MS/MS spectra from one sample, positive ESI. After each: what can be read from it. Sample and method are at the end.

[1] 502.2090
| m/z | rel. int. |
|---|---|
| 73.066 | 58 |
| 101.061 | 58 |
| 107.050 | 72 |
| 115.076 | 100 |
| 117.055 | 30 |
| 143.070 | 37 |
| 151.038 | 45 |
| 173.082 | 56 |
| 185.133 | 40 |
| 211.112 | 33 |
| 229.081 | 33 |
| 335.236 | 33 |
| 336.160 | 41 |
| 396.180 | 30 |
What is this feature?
By mass alone: 117.055 C5H9O3+, 107.050 C7H7O+, 101.061 C5H9O2+, 73.066 C4H9O+. Ranked ion formulas (unconfirmed): C26H32NO9+, score 0.25. It comes off at 6.5 min.

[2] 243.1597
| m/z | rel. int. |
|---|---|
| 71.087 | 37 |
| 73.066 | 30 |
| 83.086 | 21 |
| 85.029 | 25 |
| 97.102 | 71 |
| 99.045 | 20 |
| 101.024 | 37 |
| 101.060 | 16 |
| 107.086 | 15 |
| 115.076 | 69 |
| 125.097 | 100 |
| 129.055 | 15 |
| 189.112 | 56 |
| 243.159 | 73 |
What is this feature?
Mass differences fit C6H10O4 to 97.102. By mass alone: 107.086 C8H11+, 101.060 C5H9O2+, 101.024 C4H5O3+, 99.045 C5H7O2+, 97.102 C7H13+, 85.029 C4H5O2+, 83.086 C6H11+, 73.066 C4H9O+, 71.087 C5H11+. It comes off at 6.6 min.

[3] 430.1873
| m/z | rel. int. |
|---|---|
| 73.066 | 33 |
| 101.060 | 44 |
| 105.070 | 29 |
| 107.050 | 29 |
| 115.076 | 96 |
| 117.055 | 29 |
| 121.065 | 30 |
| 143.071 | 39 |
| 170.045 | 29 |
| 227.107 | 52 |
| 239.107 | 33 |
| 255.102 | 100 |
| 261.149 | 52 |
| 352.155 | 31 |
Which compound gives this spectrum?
Likely metal adduct ion. It comes off at 6.6 min.

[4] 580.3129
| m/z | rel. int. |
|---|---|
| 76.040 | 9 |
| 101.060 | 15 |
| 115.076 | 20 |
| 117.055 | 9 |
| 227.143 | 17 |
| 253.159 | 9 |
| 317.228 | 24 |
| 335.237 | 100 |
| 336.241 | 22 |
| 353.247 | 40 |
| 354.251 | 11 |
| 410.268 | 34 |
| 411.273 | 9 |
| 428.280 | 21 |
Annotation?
By mass alone: 117.055 C5H9O3+, 101.060 C5H9O2+, 76.040 C2H6NO2+. Ranked ion formulas (unconfirmed): C30H46NO10+, score 0.22. It comes off at 6.6 min.

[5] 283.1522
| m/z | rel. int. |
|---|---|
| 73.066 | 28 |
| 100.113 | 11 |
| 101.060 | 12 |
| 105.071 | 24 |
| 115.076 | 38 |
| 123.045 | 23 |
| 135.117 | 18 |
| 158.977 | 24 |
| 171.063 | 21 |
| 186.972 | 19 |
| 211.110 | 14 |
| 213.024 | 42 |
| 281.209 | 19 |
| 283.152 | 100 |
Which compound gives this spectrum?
By mass alone: 105.071 C8H9+, 101.060 C5H9O2+, 100.113 C6H14N+, 73.066 C4H9O+. It comes off at 6.6 min.

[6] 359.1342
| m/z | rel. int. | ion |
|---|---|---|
| 71.087 | 14 | C5H11+ |
| 73.066 | 56 | C4H9O+ |
| 101.024 | 12 | C4H5O3+ |
| 101.060 | 32 | C5H9O2+ |
| 105.071 | 16 | C8H9+ |
| 111.044 | 16 | C6H7O2+ |
| 115.076 | 100 | C6H11O2+ |
| 117.055 | 14 | C5H9O3+ |
| 129.055 | 20 | C6H9O3+ |
| 143.071 | 56 |  |
| 155.107 | 21 | C9H15O2+ |
| 158.081 | 23 |  |
| 181.086 | 41 | C10H13O3+ |
| 315.075 | 19 |  |
Identity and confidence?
C16H23O9+; most likely C16H22O9 as [M+H]+. No structure assigned. It comes off at 6.6 min.

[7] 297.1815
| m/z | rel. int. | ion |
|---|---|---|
| 72.082 | 39 | C4H10N+ |
| 73.066 | 67 | C4H9O+ |
| 83.050 | 80 | C5H7O+ |
| 86.097 | 51 | C5H12N+ |
| 101.060 | 100 | C5H9O2+ |
| 115.076 | 90 | C6H11O2+ |
| 125.060 | 80 | C7H9O2+ |
| 138.092 | 88 | C8H12NO+ |
| 152.107 | 59 | C9H14NO+ |
| 185.042 | 87 |  |
| 197.118 | 62 | C11H17O3+ |
| 198.112 | 38 | C10H16NO3+ |
| 224.038 | 61 |  |
| 297.182 | 37 | C15H25N2O4+ (precursor) |
Annotation?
Ion formula probably C15H25N2O4+. It comes off at 6.6 min.

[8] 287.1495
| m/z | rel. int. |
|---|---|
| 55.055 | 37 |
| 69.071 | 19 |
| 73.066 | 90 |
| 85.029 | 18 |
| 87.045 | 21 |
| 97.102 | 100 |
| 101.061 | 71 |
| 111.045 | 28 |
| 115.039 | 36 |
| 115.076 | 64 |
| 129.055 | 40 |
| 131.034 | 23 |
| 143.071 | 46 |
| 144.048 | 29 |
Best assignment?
Ranked ion formulas (unconfirmed): C14H23O6+, score 0.75. Top candidate: [M+H]+ of C14H22O6. Assuming C14H23O6+: fragment formulas: 131.034 C5H7O4+, 129.055 C6H9O3+, 115.076 C6H11O2+, 115.039 C5H7O3+, 111.045 C6H7O2+, 101.061 C5H9O2+, 97.102 C7H13+, 87.045 C4H7O2+, 85.029 C4H5O2+, 73.066 C4H9O+, 69.071 C5H9+, 55.055 C4H7+. It comes off at 6.6 min.

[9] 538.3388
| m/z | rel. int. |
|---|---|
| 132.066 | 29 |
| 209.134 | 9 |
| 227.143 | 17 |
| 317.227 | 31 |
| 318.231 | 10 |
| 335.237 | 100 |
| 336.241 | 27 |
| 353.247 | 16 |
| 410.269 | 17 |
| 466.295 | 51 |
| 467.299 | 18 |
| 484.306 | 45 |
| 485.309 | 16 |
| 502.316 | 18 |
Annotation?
C29H48NO8+; most likely C29H47NO8 as [M+H]+. No structure assigned. It comes off at 6.6 min.

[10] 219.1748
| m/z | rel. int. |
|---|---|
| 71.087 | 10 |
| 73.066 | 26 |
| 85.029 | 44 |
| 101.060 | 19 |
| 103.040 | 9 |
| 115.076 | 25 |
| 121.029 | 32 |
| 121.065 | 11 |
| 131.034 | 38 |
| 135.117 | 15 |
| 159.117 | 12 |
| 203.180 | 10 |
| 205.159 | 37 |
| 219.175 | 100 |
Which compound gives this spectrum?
Ion formula probably C15H23O+. This scan alone may not settle the call. It comes off at 6.6 min.

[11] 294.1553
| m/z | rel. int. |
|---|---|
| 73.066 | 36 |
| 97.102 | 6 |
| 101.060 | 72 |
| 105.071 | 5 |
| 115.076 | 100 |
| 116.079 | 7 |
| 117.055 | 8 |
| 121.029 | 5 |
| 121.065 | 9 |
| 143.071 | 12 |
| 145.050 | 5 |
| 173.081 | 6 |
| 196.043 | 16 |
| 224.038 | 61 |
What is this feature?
By mass alone: 117.055 C5H9O3+, 101.060 C5H9O2+, 97.102 C7H13+, 73.066 C4H9O+. It comes off at 6.6 min.

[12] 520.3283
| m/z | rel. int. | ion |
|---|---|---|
| 117.055 | 11 | C5H9O3+ |
| 132.066 | 50 | C5H10NO3+ |
| 209.133 | 13 | C16H17+ |
| 227.143 | 23 | C16H19O+ |
| 253.159 | 11 | C18H21O+ |
| 317.227 | 35 |  |
| 318.230 | 10 |  |
| 335.237 | 100 |  |
| 336.240 | 26 |  |
| 353.248 | 19 | C24H33O2+ |
| 466.295 | 29 | C29H40NO4+ |
| 484.306 | 39 | C29H42NO5+ |
| 485.309 | 15 |  |
| 502.317 | 11 | C29H44NO6+ |
Annotation?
Ion formula probably C29H46NO7+. This ion alone may not settle the call. It comes off at 6.6 min.

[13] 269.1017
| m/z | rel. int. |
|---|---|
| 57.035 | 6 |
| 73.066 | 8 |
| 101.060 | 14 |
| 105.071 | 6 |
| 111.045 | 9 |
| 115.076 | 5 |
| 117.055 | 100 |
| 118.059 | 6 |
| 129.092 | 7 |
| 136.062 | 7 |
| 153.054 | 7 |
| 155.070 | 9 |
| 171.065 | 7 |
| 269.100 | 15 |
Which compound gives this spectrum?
Ranked ion formulas (unconfirmed): C13H17O6+, score 0.75. Top candidate: [M+H]+ of C13H16O6. Assuming C13H17O6+: fragments: 171.065 C8H11O4+, 155.070 C8H11O3+, 153.054 C8H9O3+, 129.092 C7H13O2+, 117.055 C5H9O3+, 115.076 C6H11O2+, 111.045 C6H7O2+, 105.071 C8H9+, 101.060 C5H9O2+, 73.066 C4H9O+, 57.035 C3H5O+. It comes off at 6.7 min.

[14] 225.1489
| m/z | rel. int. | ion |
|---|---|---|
| 73.066 | 9 | C4H9O+ |
| 83.050 | 100 | C5H7O+ |
| 84.053 | 6 |  |
| 86.097 | 9 |  |
| 101.060 | 6 | C5H9O2+ |
| 109.102 | 8 | C8H13+ |
| 111.006 | 6 |  |
| 113.060 | 10 | C6H9O2+ |
| 115.076 | 91 | C6H11O2+ |
| 116.079 | 7 |  |
| 125.097 | 10 | C8H13O+ |
| 137.097 | 6 | C9H13O+ |
| 153.091 | 27 | C9H13O2+ |
| 225.148 | 16 | C13H21O3+ (precursor) |
Identity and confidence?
Ion formula probably C13H21O3+. It comes off at 6.7 min.

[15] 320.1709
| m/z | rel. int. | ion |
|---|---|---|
| 73.066 | 30 | C4H9O+ |
| 101.060 | 27 | C5H9O2+ |
| 105.071 | 18 | C8H9+ |
| 113.060 | 7 | C6H9O2+ |
| 115.076 | 57 | C6H11O2+ |
| 117.055 | 11 | C5H9O3+ |
| 120.081 | 9 |  |
| 121.065 | 21 | C8H9O+ |
| 129.055 | 11 | C6H9O3+ |
| 143.071 | 100 |  |
| 145.086 | 7 | C7H13O3+ |
| 162.091 | 9 | C10H12NO+ |
| 173.081 | 13 | C8H13O4+ |
| 287.149 | 8 |  |
What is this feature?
C14H26NO7+; most likely C14H22O7 as [M+NH4]+. No structure assigned. This scan alone may not settle the call. It comes off at 6.7 min.

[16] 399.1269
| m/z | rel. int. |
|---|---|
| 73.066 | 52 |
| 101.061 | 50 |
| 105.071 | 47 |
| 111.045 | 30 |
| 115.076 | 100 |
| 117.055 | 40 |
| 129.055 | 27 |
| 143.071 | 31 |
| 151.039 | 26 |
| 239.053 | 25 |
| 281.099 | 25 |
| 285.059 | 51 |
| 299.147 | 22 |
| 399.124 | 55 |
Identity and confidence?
By mass alone: 117.055 C5H9O3+, 111.045 C6H7O2+, 105.071 C8H9+, 101.061 C5H9O2+, 73.066 C4H9O+. Ranked ion formulas (unconfirmed): C16H24NaO10+, score 0.18; C22H23O5S+, score 0.10. It comes off at 6.7 min.

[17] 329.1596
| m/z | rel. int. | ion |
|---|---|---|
| 73.066 | 39 | C4H9O+ |
| 85.066 | 16 | C5H9O+ |
| 101.060 | 31 | C5H9O2+ |
| 111.045 | 71 | C6H7O2+ |
| 113.060 | 100 | C6H9O2+ |
| 115.076 | 80 | C6H11O2+ |
| 121.065 | 27 | C8H9O+ |
| 129.055 | 37 | C6H9O3+ |
| 143.071 | 23 |  |
| 171.065 | 33 | C8H11O4+ |
| 175.123 | 18 |  |
| 181.086 | 31 | C10H13O3+ |
| 201.076 | 15 | C9H13O5+ |
| 329.158 | 15 | C16H25O7+ (precursor) |
Identity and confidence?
Ion formula probably C16H25O7+. It comes off at 6.7 min.

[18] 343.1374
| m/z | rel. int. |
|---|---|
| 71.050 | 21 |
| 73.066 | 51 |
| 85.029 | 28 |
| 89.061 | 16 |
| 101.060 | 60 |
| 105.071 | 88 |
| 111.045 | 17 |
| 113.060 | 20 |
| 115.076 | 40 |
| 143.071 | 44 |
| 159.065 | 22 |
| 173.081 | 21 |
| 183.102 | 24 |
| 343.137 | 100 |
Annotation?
Ranked ion formulas (unconfirmed): C16H23O8+, score 0.80. Top candidate: [M+H]+ of C16H22O8. Assuming C16H23O8+: main product ions: 183.102 C10H15O3+, 173.081 C8H13O4+, 159.065 C7H11O4+, 115.076 C6H11O2+, 113.060 C6H9O2+, 111.045 C6H7O2+, 105.071 C8H9+, 101.060 C5H9O2+, 89.061 C4H9O2+, 85.029 C4H5O2+, 73.066 C4H9O+, 71.050 C4H7O+. It comes off at 6.7 min.

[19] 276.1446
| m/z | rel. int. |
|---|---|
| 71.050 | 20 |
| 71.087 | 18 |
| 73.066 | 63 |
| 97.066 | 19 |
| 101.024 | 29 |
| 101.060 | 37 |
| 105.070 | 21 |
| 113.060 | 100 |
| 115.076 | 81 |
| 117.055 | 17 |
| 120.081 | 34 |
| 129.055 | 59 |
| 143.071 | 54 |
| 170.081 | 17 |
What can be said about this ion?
Mass differences fit C8H13NO5 to 73.066. Ranked ion formulas (unconfirmed): C12H22NO6+, score 0.90. Assuming C12H22NO6+: fragments: 170.081 C8H12NO3+, 129.055 C6H9O3+, 117.055 C5H9O3+, 115.076 C6H11O2+, 113.060 C6H9O2+, 105.070 C8H9+, 101.060 C5H9O2+, 101.024 C4H5O3+, 97.066 C6H9O+, 73.066 C4H9O+, 71.087 C5H11+, 71.050 C4H7O+. It comes off at 6.7 min.

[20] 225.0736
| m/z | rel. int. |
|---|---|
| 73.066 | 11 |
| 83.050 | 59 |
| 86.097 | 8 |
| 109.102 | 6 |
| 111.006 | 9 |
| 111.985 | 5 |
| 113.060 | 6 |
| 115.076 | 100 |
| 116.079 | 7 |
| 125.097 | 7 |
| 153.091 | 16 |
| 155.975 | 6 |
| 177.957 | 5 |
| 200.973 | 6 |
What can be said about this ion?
By mass alone: 83.050 C5H7O+, 73.066 C4H9O+. It comes off at 6.7 min.

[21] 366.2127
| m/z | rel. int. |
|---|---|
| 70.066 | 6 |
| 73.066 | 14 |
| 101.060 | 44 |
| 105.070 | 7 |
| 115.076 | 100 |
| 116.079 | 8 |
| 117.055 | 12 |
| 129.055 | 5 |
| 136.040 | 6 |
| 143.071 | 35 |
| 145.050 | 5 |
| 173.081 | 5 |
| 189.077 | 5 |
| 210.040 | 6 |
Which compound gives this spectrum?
Ranked ion formulas (unconfirmed): C16H32NO8+, score 0.77. Assuming C16H32NO8+: fragment formulas: 189.077 C8H13O5+, 173.081 C8H13O4+, 145.050 C6H9O4+, 129.055 C6H9O3+, 117.055 C5H9O3+, 115.076 C6H11O2+, 105.070 C8H9+, 101.060 C5H9O2+, 73.066 C4H9O+. It comes off at 6.7 min.

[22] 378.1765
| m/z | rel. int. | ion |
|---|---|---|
| 73.066 | 32 | C4H9O+ |
| 101.060 | 21 | C5H9O2+ |
| 111.044 | 10 | C6H7O2+ |
| 115.076 | 24 | C6H11O2+ |
| 117.055 | 15 | C5H9O3+ |
| 129.055 | 16 | C6H9O3+ |
| 143.071 | 100 |  |
| 144.074 | 10 |  |
| 171.066 | 10 | C8H11O4+ |
| 171.102 | 11 | C9H15O3+ |
| 183.102 | 10 | C10H15O3+ |
| 201.076 | 18 | C9H13O5+ |
| 221.129 | 16 |  |
| 333.091 | 9 |  |
What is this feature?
Ion formula probably C16H28NO9+. It comes off at 6.7 min.

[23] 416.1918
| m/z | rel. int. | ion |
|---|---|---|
| 73.066 | 17 | C4H9O+ |
| 100.113 | 78 |  |
| 101.061 | 23 | C5H9O2+ |
| 105.070 | 12 | C8H9+ |
| 107.050 | 30 | C7H7O+ |
| 115.076 | 42 | C6H11O2+ |
| 117.055 | 11 | C5H9O3+ |
| 127.076 | 15 | C7H11O2+ |
| 135.045 | 22 | C8H7O2+ |
| 143.071 | 12 |  |
| 151.039 | 100 | C8H7O3+ |
| 179.034 | 31 | C9H7O4+ |
| 185.118 | 16 | C10H17O3+ |
| 197.045 | 9 | C9H9O5+ |
Identity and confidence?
Ion formula probably C19H30NO9+. It comes off at 6.7 min.

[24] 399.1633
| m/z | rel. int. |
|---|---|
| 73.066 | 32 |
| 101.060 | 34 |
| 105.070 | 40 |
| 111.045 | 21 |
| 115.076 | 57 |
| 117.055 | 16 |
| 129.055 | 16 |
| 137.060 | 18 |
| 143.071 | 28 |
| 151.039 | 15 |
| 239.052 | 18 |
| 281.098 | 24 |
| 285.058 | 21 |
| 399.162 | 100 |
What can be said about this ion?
By mass alone: 117.055 C5H9O3+, 105.070 C8H9+, 101.060 C5H9O2+, 73.066 C4H9O+. Ranked ion formulas (unconfirmed): C17H28NaO9+, score 0.16; C23H27O4S+, score 0.09. It comes off at 6.7 min.

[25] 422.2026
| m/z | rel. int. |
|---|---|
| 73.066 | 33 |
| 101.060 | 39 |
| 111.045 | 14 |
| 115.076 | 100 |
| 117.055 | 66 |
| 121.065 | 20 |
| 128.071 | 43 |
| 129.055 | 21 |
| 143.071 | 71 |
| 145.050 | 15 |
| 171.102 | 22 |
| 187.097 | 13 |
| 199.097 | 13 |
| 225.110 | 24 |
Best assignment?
Ranked ion formulas (unconfirmed): C18H32NO10+, score 0.69. Assuming C18H32NO10+: main product ions: 199.097 C10H15O4+, 187.097 C9H15O4+, 171.102 C9H15O3+, 145.050 C6H9O4+, 129.055 C6H9O3+, 121.065 C8H9O+, 117.055 C5H9O3+, 115.076 C6H11O2+, 111.045 C6H7O2+, 101.060 C5H9O2+, 73.066 C4H9O+. It comes off at 6.7 min.

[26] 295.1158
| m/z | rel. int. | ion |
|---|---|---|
| 73.066 | 40 | C4H9O+ |
| 101.060 | 62 | C5H9O2+ |
| 105.071 | 19 | C8H9+ |
| 115.076 | 61 | C6H11O2+ |
| 117.055 | 16 | C5H9O3+ |
| 121.029 | 64 | C7H5O2+ |
| 138.092 | 30 |  |
| 143.071 | 40 |  |
| 171.102 | 17 | C9H15O3+ |
| 198.113 | 16 |  |
| 222.091 | 18 |  |
| 224.038 | 48 |  |
| 250.086 | 100 |  |
| 295.116 | 89 | C13H20NaO6+ (precursor) |
Identity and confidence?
C13H20NaO6+; most likely C13H20O6 as [M+Na]+. No structure assigned. This ion alone may not settle the call. It comes off at 6.7 min.

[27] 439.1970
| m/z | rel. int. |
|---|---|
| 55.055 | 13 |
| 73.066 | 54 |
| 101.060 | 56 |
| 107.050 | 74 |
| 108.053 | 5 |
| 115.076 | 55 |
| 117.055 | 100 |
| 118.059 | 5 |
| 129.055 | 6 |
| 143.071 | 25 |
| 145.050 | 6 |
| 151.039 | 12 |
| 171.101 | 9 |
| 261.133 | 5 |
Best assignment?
Ranked ion formulas (unconfirmed): C22H31O9+, score 0.59; C23H27N4O5+, score 0.20. Top candidate: [M+H]+ of C22H30O9. Assuming C22H31O9+: peaks explained: 261.133 C12H21O6+, 171.101 C9H15O3+, 151.039 C8H7O3+, 145.050 C6H9O4+, 129.055 C6H9O3+, 117.055 C5H9O3+, 115.076 C6H11O2+, 107.050 C7H7O+, 101.060 C5H9O2+, 73.066 C4H9O+, 55.055 C4H7+. It comes off at 6.7 min.

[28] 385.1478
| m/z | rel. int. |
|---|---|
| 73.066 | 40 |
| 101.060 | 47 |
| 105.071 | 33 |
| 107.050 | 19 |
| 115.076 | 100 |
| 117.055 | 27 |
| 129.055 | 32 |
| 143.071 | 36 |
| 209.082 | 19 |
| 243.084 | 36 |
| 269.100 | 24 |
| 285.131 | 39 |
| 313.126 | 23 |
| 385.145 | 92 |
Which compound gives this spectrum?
By mass alone: 117.055 C5H9O3+, 105.071 C8H9+, 101.060 C5H9O2+, 73.066 C4H9O+. Ranked ion formulas (unconfirmed): C16H26NaO9+, score 0.13. It comes off at 6.8 min.

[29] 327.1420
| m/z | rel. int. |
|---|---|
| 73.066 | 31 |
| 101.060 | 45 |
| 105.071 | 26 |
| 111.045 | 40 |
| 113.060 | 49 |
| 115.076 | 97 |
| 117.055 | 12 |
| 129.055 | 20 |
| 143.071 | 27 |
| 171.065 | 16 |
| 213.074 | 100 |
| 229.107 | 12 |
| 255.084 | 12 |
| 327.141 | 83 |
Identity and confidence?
By mass alone: 117.055 C5H9O3+, 105.071 C8H9+, 101.060 C5H9O2+, 73.066 C4H9O+. It comes off at 6.8 min.

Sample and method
Sample origin: Fusarium fujikuroi
Acquired on: Q Exactive
Sample: material: culture extract; treatment: conditioned medium of R. solanacearum ΔrmyA mutant (no ralsolamycin); medium: high-nitrogen ICI medium (60 mM NH4NO3)
Project: Fusarium
Repository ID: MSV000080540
